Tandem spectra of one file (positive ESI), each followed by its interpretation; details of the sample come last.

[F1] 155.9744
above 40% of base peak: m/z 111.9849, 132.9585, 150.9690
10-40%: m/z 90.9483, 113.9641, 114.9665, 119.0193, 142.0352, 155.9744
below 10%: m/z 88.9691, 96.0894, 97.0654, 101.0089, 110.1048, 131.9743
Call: Likely inorganic or metal-containing ion. Estimated probability 0.80. RT = 0.4 min

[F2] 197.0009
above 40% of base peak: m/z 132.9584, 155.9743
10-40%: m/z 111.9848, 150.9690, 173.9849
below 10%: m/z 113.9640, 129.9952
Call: Likely inorganic or metal-containing ion. Estimated probability 0.80. RT = 0.5 min

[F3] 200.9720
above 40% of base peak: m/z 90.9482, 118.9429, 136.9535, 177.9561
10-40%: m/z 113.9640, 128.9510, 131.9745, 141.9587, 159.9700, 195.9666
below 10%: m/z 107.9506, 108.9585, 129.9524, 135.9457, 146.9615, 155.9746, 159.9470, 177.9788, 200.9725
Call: Likely inorganic or metal-containing ion. Estimated probability 0.80. RT = 2.3 min

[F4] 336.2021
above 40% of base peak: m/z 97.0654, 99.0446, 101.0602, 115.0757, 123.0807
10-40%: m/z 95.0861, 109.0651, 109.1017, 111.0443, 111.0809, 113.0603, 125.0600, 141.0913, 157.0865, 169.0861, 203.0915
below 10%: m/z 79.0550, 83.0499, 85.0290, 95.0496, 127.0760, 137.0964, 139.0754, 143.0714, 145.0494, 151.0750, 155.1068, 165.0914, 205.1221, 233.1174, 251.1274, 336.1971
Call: Likely formula C15H26O7 ([M+NH4]+, ion C15H30NO7+). Estimated probability 0.88. RT = 0.4 min.
Annotated peaks: 233.1174 C14H17O3+ | 205.1221 C13H17O2+ | 203.0915 C9H15O5+ | 169.0861 C9H13O3+ | 165.0914 C10H13O2+ | 157.0865 C8H13O3+ | 155.1068 C9H15O2+ | 151.0750 C9H11O2+ | 145.0494 C6H9O4+ | 143.0714 C7H11O3+ | 141.0913 C8H13O2+ | 139.0754 C8H11O2+ | 127.0760 C7H11O2+ | 125.0600 C7H9O2+ | 115.0757 C6H11O2+ | 113.0603 C6H9O2+ | 111.0809 C7H11O+ | 111.0443 C6H7O2+ | 109.1017 C8H13+ | 109.0651 C7H9O+ | 101.0602 C5H9O2+ | 99.0446 C5H7O2+ | 97.0654 C6H9O+ | 95.0861 C7H11+ | 95.0496 C6H7O+ | 85.0290 C4H5O2+ | 83.0499 C5H7O+ | 79.0550 C6H7+

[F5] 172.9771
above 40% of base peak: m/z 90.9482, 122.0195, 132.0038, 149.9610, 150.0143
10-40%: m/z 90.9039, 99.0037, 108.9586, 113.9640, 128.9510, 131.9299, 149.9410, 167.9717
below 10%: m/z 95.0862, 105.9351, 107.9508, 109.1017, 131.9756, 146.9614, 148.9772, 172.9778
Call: Likely inorganic or metal-containing ion. Estimated probability 0.80. RT = 3.1 min

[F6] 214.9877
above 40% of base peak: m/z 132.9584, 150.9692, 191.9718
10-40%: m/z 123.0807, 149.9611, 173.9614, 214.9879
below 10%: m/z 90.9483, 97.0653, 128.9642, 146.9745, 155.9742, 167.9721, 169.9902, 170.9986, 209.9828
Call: Likely inorganic or metal-containing ion. Estimated probability 0.80. RT = 2.2 min

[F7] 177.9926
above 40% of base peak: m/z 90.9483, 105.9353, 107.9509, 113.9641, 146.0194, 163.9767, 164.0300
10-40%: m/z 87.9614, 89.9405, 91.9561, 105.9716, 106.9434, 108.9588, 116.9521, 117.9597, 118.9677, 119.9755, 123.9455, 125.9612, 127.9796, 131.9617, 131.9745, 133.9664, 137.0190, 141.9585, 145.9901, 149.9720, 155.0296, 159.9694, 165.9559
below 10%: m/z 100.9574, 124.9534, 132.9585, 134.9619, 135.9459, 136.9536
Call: Likely inorganic or metal-containing ion. Estimated probability 0.65. RT = 0.4 min

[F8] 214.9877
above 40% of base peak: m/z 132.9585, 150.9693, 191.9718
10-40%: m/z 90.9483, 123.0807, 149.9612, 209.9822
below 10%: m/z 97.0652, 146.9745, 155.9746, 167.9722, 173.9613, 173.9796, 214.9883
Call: Likely inorganic or metal-containing ion. Estimated probability 0.80. RT = 0.9 min

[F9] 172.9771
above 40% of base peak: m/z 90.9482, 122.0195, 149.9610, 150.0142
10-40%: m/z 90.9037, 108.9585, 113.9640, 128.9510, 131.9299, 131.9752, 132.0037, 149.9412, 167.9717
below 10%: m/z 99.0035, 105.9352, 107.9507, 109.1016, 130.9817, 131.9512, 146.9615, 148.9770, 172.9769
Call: Likely inorganic or metal-containing ion. Estimated probability 0.80. RT = 2.4 min

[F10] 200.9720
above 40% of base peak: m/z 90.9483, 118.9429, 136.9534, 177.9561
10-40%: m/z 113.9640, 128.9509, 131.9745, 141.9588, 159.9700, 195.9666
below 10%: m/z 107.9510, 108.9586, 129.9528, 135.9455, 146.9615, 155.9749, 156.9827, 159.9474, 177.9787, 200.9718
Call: Likely inorganic or metal-containing ion. Estimated probability 0.80. RT = 2.0 min

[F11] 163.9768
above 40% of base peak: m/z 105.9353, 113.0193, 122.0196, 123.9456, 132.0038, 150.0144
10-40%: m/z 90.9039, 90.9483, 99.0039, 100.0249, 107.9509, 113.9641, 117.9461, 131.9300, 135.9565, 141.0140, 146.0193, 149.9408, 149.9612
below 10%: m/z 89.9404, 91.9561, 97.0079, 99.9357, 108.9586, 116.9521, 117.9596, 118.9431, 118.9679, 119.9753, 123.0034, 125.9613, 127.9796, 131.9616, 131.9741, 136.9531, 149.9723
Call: Likely inorganic or metal-containing ion. Estimated probability 0.80. RT = 0.4 min

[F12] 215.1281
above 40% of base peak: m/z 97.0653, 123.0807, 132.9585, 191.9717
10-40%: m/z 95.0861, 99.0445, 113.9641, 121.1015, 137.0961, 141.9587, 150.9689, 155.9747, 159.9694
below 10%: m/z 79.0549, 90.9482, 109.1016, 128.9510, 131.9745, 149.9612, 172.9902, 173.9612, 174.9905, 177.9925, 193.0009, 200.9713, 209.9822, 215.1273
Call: Likely formula C11H18O4 ([M+H]+, ion C11H19O4+). Much of the strong signal is not assigned to this ion. RT = 0.3 min

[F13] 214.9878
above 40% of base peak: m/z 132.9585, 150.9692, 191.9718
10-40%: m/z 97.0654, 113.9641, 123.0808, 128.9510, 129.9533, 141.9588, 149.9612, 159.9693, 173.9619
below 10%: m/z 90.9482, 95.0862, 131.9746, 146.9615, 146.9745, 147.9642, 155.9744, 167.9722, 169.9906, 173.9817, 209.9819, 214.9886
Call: Likely inorganic or metal-containing ion. Estimated probability 0.80. RT = 0.5 min

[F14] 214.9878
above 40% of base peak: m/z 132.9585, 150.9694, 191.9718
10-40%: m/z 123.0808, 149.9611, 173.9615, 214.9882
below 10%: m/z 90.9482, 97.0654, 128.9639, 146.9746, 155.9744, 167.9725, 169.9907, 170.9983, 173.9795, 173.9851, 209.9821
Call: Likely inorganic or metal-containing ion. Estimated probability 0.80. RT = 2.6 min

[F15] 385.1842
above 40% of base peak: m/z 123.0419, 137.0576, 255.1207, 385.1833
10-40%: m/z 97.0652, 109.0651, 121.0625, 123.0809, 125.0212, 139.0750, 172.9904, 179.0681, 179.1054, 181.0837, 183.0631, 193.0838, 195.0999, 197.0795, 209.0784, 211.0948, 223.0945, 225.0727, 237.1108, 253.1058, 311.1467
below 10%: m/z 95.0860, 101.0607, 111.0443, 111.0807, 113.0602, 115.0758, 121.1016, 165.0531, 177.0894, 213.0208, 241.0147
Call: Tentative composition C17H30NaO8+. Estimated probability 0.62. RT = 0.3 min.
Annotated peaks: 385.1833 C17H30NaO8+ (precursor) | 311.1467 C14H24NaO6+ | 255.1207 C11H20NaO5+ | 253.1058 C11H18NaO5+ | 237.1108 C11H18NaO4+ | 223.0945 C10H16NaO4+ | 211.0948 C9H16NaO4+ | 209.0784 C9H14NaO4+ | 197.0795 C8H14NaO4+ | 195.0999 C9H16NaO3+ | 193.0838 C9H14NaO3+ | 183.0631 C7H12NaO4+ | 181.0837 C8H14NaO3+ | 179.1054 C9H16NaO2+ | 179.0681 C8H12NaO3+ | 177.0894 C9H14NaO2+ | 165.0531 C7H10NaO3+ | 139.0750 C8H11O2+ | 137.0576 C6H10NaO2+ | 125.0212 C4H6NaO3+ | 121.0625 C6H10NaO+ | 115.0758 C6H11O2+ | 113.0602 C6H9O2+ | 111.0807 C7H11O+ | 111.0443 C6H7O2+ | 109.0651 C7H9O+ | 101.0607 C5H9O2+ | 97.0652 C6H9O+ | 95.0860 C7H11+

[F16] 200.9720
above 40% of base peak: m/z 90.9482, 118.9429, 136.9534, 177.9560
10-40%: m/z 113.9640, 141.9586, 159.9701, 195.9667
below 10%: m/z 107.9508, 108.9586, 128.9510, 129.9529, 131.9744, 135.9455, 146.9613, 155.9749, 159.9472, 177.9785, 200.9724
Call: Likely inorganic or metal-containing ion. Estimated probability 0.80. RT = 0.9 min

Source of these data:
Mass spectrometer: Q Exactive
Method: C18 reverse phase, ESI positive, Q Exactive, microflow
Run type: blank
Study: 09182020 Mouse diet study microflow
Keywords: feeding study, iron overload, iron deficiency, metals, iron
